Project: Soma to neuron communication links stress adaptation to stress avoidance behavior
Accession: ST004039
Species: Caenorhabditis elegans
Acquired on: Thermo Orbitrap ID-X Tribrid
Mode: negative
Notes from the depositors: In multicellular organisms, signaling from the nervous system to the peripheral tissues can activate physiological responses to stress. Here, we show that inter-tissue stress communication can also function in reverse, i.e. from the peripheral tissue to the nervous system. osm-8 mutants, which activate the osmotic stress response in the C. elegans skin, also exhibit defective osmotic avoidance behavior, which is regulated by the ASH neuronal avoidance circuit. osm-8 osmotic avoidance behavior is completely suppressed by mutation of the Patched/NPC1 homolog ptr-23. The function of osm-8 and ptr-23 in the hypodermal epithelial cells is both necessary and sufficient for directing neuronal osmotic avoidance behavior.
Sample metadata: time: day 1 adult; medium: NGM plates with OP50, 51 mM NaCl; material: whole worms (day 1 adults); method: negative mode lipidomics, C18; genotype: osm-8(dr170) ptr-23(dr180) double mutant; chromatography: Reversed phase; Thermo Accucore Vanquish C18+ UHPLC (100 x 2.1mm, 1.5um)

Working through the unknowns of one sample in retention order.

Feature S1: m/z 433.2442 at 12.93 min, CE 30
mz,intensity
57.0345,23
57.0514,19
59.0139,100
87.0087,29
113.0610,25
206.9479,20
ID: Best ion formula, uncertain: C21H37O9-. Confidence 0.61. The spectrum may be mixed.
Peaks:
- 113.0610: C6H9O2-
- 87.0087: C3H3O3-
- 59.0139: C2H3O2-
- 57.0345: C3H5O-

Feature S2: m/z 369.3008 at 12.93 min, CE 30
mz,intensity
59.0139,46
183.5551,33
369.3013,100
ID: Composition C22H41O4-; not identified further. A better scan would help confirm this. Confidence 0.93. The spectrum may be mixed.
Peaks:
- 369.3013: precursor
- 59.0139: C2H3O2-

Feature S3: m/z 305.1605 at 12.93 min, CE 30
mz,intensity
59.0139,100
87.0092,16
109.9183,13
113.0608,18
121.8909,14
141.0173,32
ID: Composition C14H25O7-; not identified further. A better scan would help confirm this. Confidence 0.95.
Peaks:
- 113.0608: C6H9O2- (loss of C8H16O5)
- 87.0092: C3H3O3-
- 59.0139: C2H3O2-
